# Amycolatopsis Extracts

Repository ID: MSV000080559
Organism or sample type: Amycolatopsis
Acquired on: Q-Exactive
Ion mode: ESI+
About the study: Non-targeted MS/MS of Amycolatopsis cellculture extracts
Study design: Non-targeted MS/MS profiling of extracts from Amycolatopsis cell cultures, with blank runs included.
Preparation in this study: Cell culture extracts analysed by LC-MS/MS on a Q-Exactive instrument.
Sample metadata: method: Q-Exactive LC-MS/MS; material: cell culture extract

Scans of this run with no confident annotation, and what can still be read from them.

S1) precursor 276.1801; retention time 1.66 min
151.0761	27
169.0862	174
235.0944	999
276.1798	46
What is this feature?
Tentative composition C13H26NO5+. A better scan would help confirm this. Much of the strong signal is not assigned to this ion.

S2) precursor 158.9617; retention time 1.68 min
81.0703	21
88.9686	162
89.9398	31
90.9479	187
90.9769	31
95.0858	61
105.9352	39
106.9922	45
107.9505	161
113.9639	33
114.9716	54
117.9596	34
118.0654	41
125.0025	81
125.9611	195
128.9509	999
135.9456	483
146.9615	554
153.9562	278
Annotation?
Likely inorganic or metal-containing ion.

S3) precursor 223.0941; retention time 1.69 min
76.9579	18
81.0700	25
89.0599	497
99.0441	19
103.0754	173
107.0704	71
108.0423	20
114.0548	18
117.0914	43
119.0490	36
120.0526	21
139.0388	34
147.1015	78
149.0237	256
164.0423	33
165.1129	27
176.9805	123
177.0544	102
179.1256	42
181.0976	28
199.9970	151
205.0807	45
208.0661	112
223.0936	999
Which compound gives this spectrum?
Tentative composition C10H16NaO4+. Another ion of the same compound would help confirm this.
Fragment ions: 223.0936 = precursor; 147.1015 = C7H15O3+ loss of C3HNaO; 139.0388 = C7H7O3+ loss of C3H9NaO; 119.0490 = C8H7O+ loss of C2H9NaO3; 117.0914 = C6H13O2+ loss of C4H3NaO2; 107.0704 = C4H11O3+ loss of C6H5NaO; 103.0754 = C5H11O2+ loss of C5H5NaO2; 89.0599 = C4H9O2+ loss of C6H7NaO2; 81.0700 = C6H9+ loss of C4H7NaO4
